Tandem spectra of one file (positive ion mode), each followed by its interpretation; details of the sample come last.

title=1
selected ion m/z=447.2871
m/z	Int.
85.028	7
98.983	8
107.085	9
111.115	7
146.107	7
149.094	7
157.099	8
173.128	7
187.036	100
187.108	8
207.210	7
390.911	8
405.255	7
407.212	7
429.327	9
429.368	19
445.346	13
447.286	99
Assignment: Low-mass fragments fit 107.085 C8H11+, 85.028 C4H5O2+. Formula: undetermined. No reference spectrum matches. RT = 687 s

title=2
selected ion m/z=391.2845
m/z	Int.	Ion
109.099	12
113.132	14	C8H17+
117.960	6
145.099	6
149.023	100	C8H5O3+
151.024	7
167.015	7
184.096	6
221.044	9
252.870	7
253.063	8
272.201	10
279.156	8
287.171	8
342.772	6
346.806	6
382.233	6
389.346	10
Assignment: Ion C24H39O4+, likely [M+H]+ of C24H38O4; structure open. Class: Benzene and substituted derivatives. Estimated probability 0.86. RT = 696 s.
Possible structures for C24H38O4 [M+H]+ (probability): 7% Dioctyl Phthalate, CCCCCCCCOC(=O)c1ccccc1C(=O)OCCCCCCCC; 4% Di-n-2-propylpentylphthalate, CCCC(CCC)COC(=O)c1ccccc1C(=O)OCC(CCC)CCC; 89% none of these

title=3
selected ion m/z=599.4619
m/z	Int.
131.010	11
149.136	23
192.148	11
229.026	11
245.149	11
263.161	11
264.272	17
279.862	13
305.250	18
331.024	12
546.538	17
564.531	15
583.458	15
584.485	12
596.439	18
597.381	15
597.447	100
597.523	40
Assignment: Ion formula probably C36H64NaO5+. This ion alone may not settle the call. RT = 711 s

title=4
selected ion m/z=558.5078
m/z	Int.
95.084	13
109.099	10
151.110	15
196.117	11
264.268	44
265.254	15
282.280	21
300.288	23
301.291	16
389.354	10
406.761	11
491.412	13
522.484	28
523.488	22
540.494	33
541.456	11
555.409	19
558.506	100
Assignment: Probably Cer 33:0;O4, C33H67NO5, as [M+H]+. RT = 711 s

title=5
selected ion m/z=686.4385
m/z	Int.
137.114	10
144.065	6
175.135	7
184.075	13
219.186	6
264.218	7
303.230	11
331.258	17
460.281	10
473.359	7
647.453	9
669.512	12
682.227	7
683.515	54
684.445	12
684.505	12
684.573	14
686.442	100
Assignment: Ion formula probably C36H65NO9P+. RT = 722 s

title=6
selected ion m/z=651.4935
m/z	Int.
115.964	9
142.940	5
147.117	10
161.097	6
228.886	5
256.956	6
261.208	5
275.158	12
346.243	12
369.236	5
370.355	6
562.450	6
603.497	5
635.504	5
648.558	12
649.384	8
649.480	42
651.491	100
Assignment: Low-mass fragments fit 147.117 C11H15+. Formula: undetermined. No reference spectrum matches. RT = 766 s

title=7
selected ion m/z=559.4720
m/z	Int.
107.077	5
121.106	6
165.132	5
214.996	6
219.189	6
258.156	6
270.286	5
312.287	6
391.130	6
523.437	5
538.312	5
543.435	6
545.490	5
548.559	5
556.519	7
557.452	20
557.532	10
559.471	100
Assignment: Ion formula probably C36H63O4+. This scan alone may not settle the call. RT = 776 s

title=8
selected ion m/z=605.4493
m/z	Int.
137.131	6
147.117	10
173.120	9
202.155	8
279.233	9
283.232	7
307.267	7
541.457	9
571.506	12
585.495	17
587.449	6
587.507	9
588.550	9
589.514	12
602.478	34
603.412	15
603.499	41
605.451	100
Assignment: Low-mass fragments fit 147.117 C11H15+. Formula: undetermined. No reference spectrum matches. RT = 779 s

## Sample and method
Organism or sample type: Mus musculus
Instrument: maXis
Preparation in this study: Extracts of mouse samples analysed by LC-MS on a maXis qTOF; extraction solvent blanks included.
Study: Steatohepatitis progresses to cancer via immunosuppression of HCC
